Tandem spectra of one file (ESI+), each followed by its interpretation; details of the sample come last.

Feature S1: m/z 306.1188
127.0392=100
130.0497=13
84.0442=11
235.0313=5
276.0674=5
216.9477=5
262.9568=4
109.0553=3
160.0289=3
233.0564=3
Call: Ion formula probably C12H20NO8+. Another ion of the same compound would help confirm this. Observed at 24 s.
Peak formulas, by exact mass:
- 127.0392 C6H7O3+

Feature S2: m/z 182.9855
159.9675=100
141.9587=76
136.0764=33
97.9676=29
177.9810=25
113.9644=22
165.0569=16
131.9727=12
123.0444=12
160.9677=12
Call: Likely inorganic or metal-containing ion. Observed at 24 s.

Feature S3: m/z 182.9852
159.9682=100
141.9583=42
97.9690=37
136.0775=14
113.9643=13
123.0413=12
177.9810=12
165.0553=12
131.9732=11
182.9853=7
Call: Likely inorganic or metal-containing ion. Observed at 25 s.

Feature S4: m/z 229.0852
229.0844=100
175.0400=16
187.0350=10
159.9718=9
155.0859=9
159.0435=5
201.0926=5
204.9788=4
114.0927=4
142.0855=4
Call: Ion formula probably C14H13O3+. Observed at 25 s.

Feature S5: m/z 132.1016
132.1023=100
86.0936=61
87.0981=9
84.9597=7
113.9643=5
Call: The ion is C6H14NO2+. This scan alone may not settle the call. Observed at 26 s.

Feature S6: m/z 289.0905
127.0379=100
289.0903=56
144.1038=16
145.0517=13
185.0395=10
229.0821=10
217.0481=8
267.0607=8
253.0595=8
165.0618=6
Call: The ion is C12H17O8+. This scan alone may not settle the call. Observed at 27 s.
Peak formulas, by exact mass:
- 127.0379 C6H7O3+
- 289.0903 C12H17O8+ precursor

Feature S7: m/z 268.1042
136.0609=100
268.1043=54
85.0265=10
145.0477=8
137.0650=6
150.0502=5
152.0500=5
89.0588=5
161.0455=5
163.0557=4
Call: [M+H]+ of C10H13N5O4; a weak lead is Adenosine, Nc1ncnc2c1ncn2C1OC(CO)C(O)C1O or something close to it. Class: Purine nucleosides. Observed at 27 s.
Peak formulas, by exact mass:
- 89.0588 C4H9O2+
- 136.0609 C5H6N5+
- 150.0502 C3H8N3O4+
- 161.0455 C7H5N4O+
- 268.1043 C10H14N5O4+ precursor
Structure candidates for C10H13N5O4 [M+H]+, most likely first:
- Adenosine, Nc1ncnc2c1ncn2C1OC(CO)C(O)C1O: 0.29
- 2-(hydroxymethyl)-5-(2-imino-1H-purin-9-yl)oxolane-3,4-diol, N=c1nc2c(c[nH]1)ncn2C1OC(CO)C(O)C1O: 0.04
- 2-(6-aminopurin-9-yl)-2-(hydroxymethyl)oxolane-3,4-diol, Nc1ncnc2c1ncn2C1(CO)OCC(O)C1O: 0.04
- not listed: 0.63

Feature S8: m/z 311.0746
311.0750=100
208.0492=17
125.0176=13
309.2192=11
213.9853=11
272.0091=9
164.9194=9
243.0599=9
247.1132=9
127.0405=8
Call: Ion formula probably C12H16NaO8+. Another ion of the same compound would help confirm this. Observed at 27 s.

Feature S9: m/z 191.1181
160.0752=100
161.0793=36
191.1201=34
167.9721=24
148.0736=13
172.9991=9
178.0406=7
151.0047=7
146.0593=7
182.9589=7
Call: Likely formula C11H14N2O ([M+H]+, ion C11H15N2O+). Class: Indoles and derivatives. This scan alone may not settle the call. Observed at 28 s.
Peak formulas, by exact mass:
- 146.0593 C9H8NO+ (loss of C2H7N)
- 160.0752 C10H10NO+ (loss of CH5N)
Structure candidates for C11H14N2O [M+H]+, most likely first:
- N-Methylserotonin, CNCCc1c[nH]c2ccc(O)cc12: 0.22
- Norpsilocin, CNCCc1c[nH]c2cccc(O)c12: 0.06
- alline, CN1CCC2(O)c3ccccc3NC12: 0.04
- not listed: 0.68

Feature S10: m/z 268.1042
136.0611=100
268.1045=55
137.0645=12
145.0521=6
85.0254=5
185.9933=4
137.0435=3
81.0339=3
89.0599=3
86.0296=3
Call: Likely formula C10H13N5O4 ([M+H]+, ion C10H14N5O4+). This scan alone may not settle the call. Observed at 29 s.
Peak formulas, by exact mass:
- 136.0611 C5H6N5+
- 268.1045 C10H14N5O4+ precursor
Structure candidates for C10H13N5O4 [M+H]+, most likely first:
- Adenosine, Nc1ncnc2c1ncn2C1OC(CO)C(O)C1O: 0.14
- 2-(hydroxymethyl)-5-(2-imino-1H-purin-9-yl)oxolane-3,4-diol, N=c1nc2c(c[nH]1)ncn2C1OC(CO)C(O)C1O: 0.05
- 2-(6-aminopurin-9-yl)-5-(hydroxymethyl)oxolane-2,3-diol, Nc1ncnc2c1ncn2C1(O)OC(CO)CC1O: 0.03
- not listed: 0.78

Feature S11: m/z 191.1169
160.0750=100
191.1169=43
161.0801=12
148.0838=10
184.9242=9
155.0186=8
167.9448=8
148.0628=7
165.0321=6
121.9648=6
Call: Likely formula C11H14N2O ([M+H]+, ion C11H15N2O+). Class: Indoles and derivatives. This scan alone may not settle the call. Observed at 29 s.
Peak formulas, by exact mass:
- 160.0750 C10H10NO+ (loss of CH5N)
- 191.1169 C11H15N2O+ precursor
Structure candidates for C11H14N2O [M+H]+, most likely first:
- N-Methylserotonin, CNCCc1c[nH]c2ccc(O)cc12: 0.20
- Norpsilocin, CNCCc1c[nH]c2cccc(O)c12: 0.06
- alline, CN1CCC2(O)c3ccccc3NC12: 0.04
- not listed: 0.70

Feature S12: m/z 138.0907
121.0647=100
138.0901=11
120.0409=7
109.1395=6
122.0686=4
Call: Ion formula probably C8H12NO+. This scan alone may not settle the call. Observed at 29 s.
Peak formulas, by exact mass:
- 121.0647 C8H9O+ (loss of NH3)
- 138.0901 C8H12NO+ precursor

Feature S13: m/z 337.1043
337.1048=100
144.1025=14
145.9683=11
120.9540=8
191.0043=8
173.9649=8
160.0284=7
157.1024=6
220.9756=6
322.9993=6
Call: Ion formula probably C18H18NaO5+. Another ion of the same compound would help confirm this. Observed at 29 s.

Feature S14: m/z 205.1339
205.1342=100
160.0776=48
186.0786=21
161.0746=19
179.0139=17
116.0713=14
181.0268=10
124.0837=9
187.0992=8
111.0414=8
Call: The ion is C12H17N2O+. This scan alone may not settle the call. Much of the strong signal is not assigned to this ion. Observed at 30 s.

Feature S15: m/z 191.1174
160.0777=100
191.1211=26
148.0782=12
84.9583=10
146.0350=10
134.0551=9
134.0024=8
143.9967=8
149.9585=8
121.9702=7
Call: The ion is C11H15N2O+. This scan alone may not settle the call. Much of the strong signal is not assigned to this ion. Observed at 31 s.

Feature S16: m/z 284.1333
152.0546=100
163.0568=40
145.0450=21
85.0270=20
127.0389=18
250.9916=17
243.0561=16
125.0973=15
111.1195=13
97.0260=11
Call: Ion formula probably C10H22NO8+. This scan alone may not settle the call. Observed at 32 s.

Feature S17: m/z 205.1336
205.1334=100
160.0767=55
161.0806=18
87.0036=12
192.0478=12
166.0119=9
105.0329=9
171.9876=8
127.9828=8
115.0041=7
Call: The ion is C12H17N2O+. This scan alone may not settle the call. Observed at 32 s.

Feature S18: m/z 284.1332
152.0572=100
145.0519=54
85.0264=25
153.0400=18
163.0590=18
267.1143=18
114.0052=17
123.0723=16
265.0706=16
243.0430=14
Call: Ion formula probably C10H22NO8+. This scan alone may not settle the call. Much of the strong signal is not assigned to this ion. Observed at 33 s.

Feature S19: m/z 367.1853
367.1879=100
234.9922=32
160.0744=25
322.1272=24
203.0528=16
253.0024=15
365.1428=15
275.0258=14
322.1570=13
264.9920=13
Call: Ion formula probably C18H27N2O6+. This scan alone may not settle the call. Observed at 35 s.

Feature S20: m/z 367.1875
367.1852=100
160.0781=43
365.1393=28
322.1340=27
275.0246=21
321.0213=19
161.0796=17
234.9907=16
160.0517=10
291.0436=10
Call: Ion formula probably C18H27N2O6+. This scan alone may not settle the call. Much of the strong signal is not assigned to this ion. Observed at 36 s.

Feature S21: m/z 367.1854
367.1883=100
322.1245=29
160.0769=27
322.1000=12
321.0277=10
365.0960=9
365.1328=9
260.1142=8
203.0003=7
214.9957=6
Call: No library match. Formula: undetermined. Observed at 37 s.

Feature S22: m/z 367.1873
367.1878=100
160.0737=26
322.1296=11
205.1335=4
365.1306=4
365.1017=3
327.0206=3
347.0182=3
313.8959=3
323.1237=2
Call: Likely formula C18H26N2O6 ([M+H]+, ion C18H27N2O6+). This scan alone may not settle the call. Observed at 39 s.
Peak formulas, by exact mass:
- 205.1335 C12H17N2O+
- 323.1237 C15H19N2O6+ (loss of C3H8)
- 367.1878 C18H27N2O6+ precursor
Structure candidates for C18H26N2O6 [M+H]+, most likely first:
- CN(C)CCc1c[nH]c2ccc(OC3OC(CO)C(O)C(O)C3O)cc12: 0.48
- CN(C)CCc1c[nH]c2cc(OC3OC(CO)C(O)C(O)C3O)ccc12: 0.17
- not listed: 0.35

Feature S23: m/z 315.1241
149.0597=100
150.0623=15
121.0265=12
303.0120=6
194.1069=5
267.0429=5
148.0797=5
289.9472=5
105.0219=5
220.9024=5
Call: Ion formula probably C18H19O5+. This scan alone may not settle the call. Observed at 39 s.
Peak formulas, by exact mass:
- 149.0597 C9H9O2+
Structure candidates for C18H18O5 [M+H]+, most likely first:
- Diethylene glycol dibenzoate, O=C(OCCOCCOC(=O)c1ccccc1)c1ccccc1: 0.10
- not listed: 0.90

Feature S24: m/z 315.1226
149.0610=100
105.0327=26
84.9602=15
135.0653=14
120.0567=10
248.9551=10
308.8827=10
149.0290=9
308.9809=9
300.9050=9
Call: Ion formula probably C18H19O5+. Observed at 40 s.

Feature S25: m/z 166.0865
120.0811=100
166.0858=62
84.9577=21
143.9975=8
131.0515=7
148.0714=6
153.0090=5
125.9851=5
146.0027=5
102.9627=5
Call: C9H11NO2, seen as [M+H]+; assigned to Phenylalanine, NC(Cc1ccccc1)C(=O)O. Class: Carboxylic acids and derivatives. This scan alone may not settle the call. Observed at 40 s.
Peak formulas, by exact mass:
- 120.0811 C8H10N+ phenylalanine immonium
- 166.0858 C9H12NO2+ precursor
Structure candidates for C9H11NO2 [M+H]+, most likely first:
- Phenylalanine, NC(Cc1ccccc1)C(=O)O: 0.91
- not listed: 0.09

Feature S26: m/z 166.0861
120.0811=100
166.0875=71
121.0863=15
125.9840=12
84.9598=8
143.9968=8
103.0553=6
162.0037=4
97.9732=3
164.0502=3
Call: C9H11NO2, seen as [M+H]+; assigned to Phenylalanine, NC(Cc1ccccc1)C(=O)O. Class: Carboxylic acids and derivatives. This scan alone may not settle the call. Observed at 41 s.
Peak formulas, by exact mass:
- 120.0811 C8H10N+ phenylalanine immonium
- 166.0875 C9H12NO2+ precursor
Structure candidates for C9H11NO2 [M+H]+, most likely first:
- Phenylalanine, NC(Cc1ccccc1)C(=O)O: 0.92
- not listed: 0.08

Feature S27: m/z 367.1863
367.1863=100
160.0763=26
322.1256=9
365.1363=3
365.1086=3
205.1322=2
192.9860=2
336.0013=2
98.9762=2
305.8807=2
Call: Likely formula C18H26N2O6 ([M+H]+, ion C18H27N2O6+). This scan alone may not settle the call. Observed at 42 s.
Peak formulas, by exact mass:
- 160.0763 C10H10NO+
- 367.1863 C18H27N2O6+ precursor
Structure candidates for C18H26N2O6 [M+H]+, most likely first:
- CN(C)CCc1c[nH]c2ccc(OC3OC(CO)C(O)C(O)C3O)cc12: 0.40
- CN(C)CCc1c[nH]c2cc(OC3OC(CO)C(O)C(O)C3O)ccc12: 0.15
- CN(C)CCc1c[nH]c2cccc(OC3(CO)OC(CO)C(O)C3O)c12: 0.04
- not listed: 0.41

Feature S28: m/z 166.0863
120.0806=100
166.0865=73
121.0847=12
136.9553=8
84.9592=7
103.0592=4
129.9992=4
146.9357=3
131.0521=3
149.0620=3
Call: Likely Phenylalanine, NC(Cc1ccccc1)C(=O)O (C9H11NO2, [M+H]+). Class: Carboxylic acids and derivatives. This scan alone may not settle the call. Observed at 42 s.
Peak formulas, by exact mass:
- 120.0806 C8H10N+ phenylalanine immonium
- 166.0865 C9H12NO2+ precursor
Structure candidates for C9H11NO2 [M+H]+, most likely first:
- Phenylalanine, NC(Cc1ccccc1)C(=O)O: 0.85
- not listed: 0.15

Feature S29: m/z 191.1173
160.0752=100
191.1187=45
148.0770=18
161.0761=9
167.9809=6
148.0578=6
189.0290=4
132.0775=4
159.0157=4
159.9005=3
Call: Likely formula C11H14N2O ([M+H]+, ion C11H15N2O+). Class: Indoles and derivatives. This scan alone may not settle the call. Observed at 45 s.
Peak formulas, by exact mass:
- 160.0752 C10H10NO+ (loss of CH5N)
- 191.1187 C11H15N2O+ precursor
Structure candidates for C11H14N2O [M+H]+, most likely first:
- N-Methylserotonin, CNCCc1c[nH]c2ccc(O)cc12: 0.22
- Norpsilocin, CNCCc1c[nH]c2cccc(O)c12: 0.06
- alline, CN1CCC2(O)c3ccccc3NC12: 0.04
- not listed: 0.68

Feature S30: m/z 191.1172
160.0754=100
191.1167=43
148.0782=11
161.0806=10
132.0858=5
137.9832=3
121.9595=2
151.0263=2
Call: Likely formula C11H14N2O ([M+H]+, ion C11H15N2O+). Class: Indoles and derivatives. This scan alone may not settle the call. Observed at 46 s.
Peak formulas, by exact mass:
- 160.0754 C10H10NO+ (loss of CH5N)
- 191.1167 C11H15N2O+ precursor
Structure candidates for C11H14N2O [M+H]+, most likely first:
- N-Methylserotonin, CNCCc1c[nH]c2ccc(O)cc12: 0.20
- Norpsilocin, CNCCc1c[nH]c2cccc(O)c12: 0.06
- alline, CN1CCC2(O)c3ccccc3NC12: 0.04
- not listed: 0.70

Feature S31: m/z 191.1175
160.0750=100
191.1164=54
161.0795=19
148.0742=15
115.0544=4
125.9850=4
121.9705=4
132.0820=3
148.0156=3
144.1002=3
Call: Likely formula C11H14N2O ([M+H]+, ion C11H15N2O+). Class: Indoles and derivatives. This scan alone may not settle the call. Observed at 48 s.
Peak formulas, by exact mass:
- 115.0544 C9H7+ (loss of C2H8N2O)
- 160.0750 C10H10NO+ (loss of CH5N)
- 191.1164 C11H15N2O+ precursor
Structure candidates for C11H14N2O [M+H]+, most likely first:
- N-Methylserotonin, CNCCc1c[nH]c2ccc(O)cc12: 0.22
- Norpsilocin, CNCCc1c[nH]c2cccc(O)c12: 0.06
- alline, CN1CCC2(O)c3ccccc3NC12: 0.04
- not listed: 0.68

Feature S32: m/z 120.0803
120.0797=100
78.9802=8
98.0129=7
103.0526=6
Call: Ion formula probably C8H10N+. This scan alone may not settle the call. Observed at 48 s.

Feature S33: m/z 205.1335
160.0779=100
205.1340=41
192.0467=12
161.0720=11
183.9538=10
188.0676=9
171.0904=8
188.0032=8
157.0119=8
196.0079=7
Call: The ion is C12H17N2O+. This scan alone may not settle the call. Much of the strong signal is not assigned to this ion. Observed at 49 s.

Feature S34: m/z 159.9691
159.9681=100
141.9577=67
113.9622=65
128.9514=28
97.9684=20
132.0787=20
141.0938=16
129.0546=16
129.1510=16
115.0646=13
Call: Likely inorganic or metal-containing ion. Observed at 49 s.

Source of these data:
Species: Citrus sinensis
Acquired on: maXis 4G
Preparation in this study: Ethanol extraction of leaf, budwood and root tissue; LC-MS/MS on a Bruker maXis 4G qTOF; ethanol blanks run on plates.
Strain: Ruby Red scion
Disease rating: 3
Setting: orchard grove
Extract: ethanol
Material: Budwood
Health: Sick
Genotype: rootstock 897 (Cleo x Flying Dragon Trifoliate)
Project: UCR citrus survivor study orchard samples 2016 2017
